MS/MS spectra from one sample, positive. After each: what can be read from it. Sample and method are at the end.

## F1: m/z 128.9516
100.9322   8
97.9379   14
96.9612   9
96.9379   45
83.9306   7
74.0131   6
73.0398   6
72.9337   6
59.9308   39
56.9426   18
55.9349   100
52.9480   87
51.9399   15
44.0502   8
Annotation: Likely inorganic or metal-containing ion.

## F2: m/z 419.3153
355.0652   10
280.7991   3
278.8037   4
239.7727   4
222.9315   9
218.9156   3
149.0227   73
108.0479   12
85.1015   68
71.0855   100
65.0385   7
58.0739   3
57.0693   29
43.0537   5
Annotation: Small ions: 85.1015 C6H13+, 71.0855 C5H11+, 65.0385 C5H5+, 57.0693 C4H9+. Formula candidates: C26H43O4+ (score 0.85, explains 57%). Top candidate: [M+H]+ of C26H42O4.

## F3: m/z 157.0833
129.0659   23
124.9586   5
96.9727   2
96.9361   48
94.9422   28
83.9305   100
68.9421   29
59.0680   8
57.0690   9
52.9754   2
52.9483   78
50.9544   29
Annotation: Likely inorganic or metal-containing ion.

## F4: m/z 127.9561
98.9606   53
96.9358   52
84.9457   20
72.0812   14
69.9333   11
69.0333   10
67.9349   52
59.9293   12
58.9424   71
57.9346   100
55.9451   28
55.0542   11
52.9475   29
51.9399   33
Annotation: Likely inorganic or metal-containing ion.

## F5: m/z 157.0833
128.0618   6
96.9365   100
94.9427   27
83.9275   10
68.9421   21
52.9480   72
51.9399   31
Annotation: Likely inorganic or metal-containing ion.

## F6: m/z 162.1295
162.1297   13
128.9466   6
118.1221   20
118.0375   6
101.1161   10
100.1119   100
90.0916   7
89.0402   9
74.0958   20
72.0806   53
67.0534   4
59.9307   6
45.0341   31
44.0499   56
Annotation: Small ions: 100.1119 C6H14N+, 74.0958 C4H12N+, 72.0806 C4H10N+, 44.0499 C2H6N+.

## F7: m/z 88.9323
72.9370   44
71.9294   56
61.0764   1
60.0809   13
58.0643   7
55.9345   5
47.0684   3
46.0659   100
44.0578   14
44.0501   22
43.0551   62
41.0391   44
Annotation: Likely iron adduct ion: FeHO2+.

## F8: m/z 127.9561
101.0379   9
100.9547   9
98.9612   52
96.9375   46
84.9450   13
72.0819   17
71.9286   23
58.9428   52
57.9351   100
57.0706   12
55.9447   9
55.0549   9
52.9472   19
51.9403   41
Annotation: Likely inorganic or metal-containing ion.

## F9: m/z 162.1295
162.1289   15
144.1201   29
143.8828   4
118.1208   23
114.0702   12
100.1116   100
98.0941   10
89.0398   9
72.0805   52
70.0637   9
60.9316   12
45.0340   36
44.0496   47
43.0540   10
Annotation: Small ions: 100.1116 C6H14N+, 72.0805 C4H10N+, 44.0496 C2H6N+, 43.0540 C3H7+.

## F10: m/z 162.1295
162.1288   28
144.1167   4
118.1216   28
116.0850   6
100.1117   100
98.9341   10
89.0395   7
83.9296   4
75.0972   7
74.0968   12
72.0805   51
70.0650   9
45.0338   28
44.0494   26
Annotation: Small ions: 100.1117 C6H14N+, 74.0968 C4H12N+, 72.0805 C4H10N+, 70.0650 C4H8N+, 44.0494 C2H6N+.

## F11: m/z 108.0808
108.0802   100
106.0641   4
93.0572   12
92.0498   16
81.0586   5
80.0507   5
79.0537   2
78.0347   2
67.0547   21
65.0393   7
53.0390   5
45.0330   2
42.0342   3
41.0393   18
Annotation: Tentative composition C7H10N+. This spectrum alone may not be enough to confirm it.

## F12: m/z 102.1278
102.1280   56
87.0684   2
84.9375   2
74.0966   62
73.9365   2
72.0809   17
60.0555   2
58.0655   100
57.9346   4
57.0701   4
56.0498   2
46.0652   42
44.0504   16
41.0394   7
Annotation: Mass differences fit C2H4 to 74.0966, C4H8 to 46.0652. Assigned ions: 74.0966 C4H12N+, 58.0655 C3H8N+. Likely Triethylamine, CCN(CC)CC (C6H15N, [M+H]+). Likely class: Organonitrogen compounds.
Candidates for C6H15N [M+H]+, with the chance of each: Triethylamine, CCN(CC)CC 0.80 | none of these 0.20

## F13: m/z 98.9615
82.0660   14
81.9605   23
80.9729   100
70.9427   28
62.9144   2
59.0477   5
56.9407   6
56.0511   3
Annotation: Likely inorganic or metal-containing ion.

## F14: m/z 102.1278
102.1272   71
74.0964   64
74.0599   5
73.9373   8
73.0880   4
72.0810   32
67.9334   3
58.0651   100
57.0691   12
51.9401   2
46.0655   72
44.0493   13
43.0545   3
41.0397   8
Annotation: Mass differences fit C2H4 to 74.0964, C2H7N to 57.0691, C4H8 to 46.0655. Main product ions: 74.0964 C4H12N+, 72.0810 C4H10N+, 58.0651 C3H8N+, 57.0691 C4H9+, 46.0655 C2H8N+, 44.0493 C2H6N+. Likely Triethylamine, CCN(CC)CC (C6H15N, [M+H]+). Likely class: Organonitrogen compounds.
Candidates for C6H15N [M+H]+, with the chance of each: Triethylamine, CCN(CC)CC 0.80 | none of these 0.20

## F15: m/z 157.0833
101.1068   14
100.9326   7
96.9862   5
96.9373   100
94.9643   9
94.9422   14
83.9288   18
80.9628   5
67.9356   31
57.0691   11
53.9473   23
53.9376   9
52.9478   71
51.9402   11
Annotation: Likely inorganic or metal-containing ion.

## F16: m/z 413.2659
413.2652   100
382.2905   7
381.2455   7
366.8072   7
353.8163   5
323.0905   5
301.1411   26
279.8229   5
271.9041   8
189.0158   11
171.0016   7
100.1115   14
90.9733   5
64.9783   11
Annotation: Assigned ions: 301.1411 C16H22NaO4+, 189.0158 C8H6NaO4+. Tentatively Diisooctyl phthalate, CC(C)CCCCCOC(=O)c1ccccc1C(=O)OCCCCCC(C)C or a related isomer (C24H38O4, [M+Na]+).

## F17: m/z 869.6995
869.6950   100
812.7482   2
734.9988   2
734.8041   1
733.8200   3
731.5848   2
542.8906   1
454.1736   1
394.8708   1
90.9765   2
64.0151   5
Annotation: The ion is C53H98KO6+. Another ion of the same compound would help confirm this.

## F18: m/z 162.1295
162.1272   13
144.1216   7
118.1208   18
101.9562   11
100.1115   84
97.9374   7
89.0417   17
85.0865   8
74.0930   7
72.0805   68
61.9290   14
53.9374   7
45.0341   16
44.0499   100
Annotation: Small ions: 100.1115 C6H14N+, 72.0805 C4H10N+, 44.0499 C2H6N+.

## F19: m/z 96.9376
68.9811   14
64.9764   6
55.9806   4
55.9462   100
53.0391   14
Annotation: Likely inorganic or metal-containing ion.

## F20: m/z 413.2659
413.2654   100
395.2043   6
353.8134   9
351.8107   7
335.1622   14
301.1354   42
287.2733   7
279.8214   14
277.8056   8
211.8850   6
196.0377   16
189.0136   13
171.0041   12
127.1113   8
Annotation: Main product ions: 287.2733 C21H35+, 127.1113 C8H15O+. Tentative composition C24H38NaO4+.

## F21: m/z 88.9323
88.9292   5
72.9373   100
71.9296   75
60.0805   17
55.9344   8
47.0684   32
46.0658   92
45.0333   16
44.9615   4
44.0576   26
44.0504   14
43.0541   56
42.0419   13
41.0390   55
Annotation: Likely iron adduct ion: FeHO2+.

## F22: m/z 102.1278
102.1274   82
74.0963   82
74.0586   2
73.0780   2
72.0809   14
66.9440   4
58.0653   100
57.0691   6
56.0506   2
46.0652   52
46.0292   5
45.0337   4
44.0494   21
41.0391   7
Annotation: Mass differences fit C2H4 to 74.0963, C4H8 to 46.0652. Likely Triethylamine, CCN(CC)CC (C6H15N, [M+H]+). Likely class: Organonitrogen compounds.
Candidates for C6H15N [M+H]+, with the chance of each: Triethylamine, CCN(CC)CC 0.80 | none of these 0.20

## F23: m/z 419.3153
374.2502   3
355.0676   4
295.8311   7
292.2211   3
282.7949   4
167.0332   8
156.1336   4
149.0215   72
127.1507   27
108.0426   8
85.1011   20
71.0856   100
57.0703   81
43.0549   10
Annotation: Tentative composition C26H43O4+. This spectrum alone may not be enough to confirm it.

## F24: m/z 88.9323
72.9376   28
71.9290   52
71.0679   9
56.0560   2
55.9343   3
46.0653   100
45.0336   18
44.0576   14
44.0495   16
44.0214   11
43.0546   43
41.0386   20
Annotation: Likely iron adduct ion: FeHO2+.

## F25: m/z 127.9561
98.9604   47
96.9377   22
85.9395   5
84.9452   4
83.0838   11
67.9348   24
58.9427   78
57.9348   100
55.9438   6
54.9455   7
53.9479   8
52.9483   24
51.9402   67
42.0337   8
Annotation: Likely inorganic or metal-containing ion.

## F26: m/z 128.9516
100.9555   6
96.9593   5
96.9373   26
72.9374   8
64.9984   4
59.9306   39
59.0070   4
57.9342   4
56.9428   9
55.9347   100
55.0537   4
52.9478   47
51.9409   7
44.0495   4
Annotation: Likely inorganic or metal-containing ion.

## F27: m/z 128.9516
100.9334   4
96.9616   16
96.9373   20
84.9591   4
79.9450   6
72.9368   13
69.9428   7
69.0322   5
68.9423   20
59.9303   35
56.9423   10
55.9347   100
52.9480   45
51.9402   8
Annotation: Likely inorganic or metal-containing ion.

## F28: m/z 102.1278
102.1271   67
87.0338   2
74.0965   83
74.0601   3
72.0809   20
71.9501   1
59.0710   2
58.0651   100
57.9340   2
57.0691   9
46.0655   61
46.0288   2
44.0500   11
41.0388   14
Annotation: Mass differences fit C2H4 to 74.0965, C4H8 to 46.0655. Likely Triethylamine, CCN(CC)CC (C6H15N, [M+H]+). Likely class: Organonitrogen compounds.
Candidates for C6H15N [M+H]+, with the chance of each: Triethylamine, CCN(CC)CC 0.80 | none of these 0.20

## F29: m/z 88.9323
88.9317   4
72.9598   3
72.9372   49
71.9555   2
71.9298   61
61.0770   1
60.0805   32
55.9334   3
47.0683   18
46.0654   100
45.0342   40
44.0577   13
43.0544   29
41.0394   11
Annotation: Likely iron adduct ion: FeHO2+.

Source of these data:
Species: Homo sapiens
MS platform: 6545 Q-TOF LC/MS
Dataset: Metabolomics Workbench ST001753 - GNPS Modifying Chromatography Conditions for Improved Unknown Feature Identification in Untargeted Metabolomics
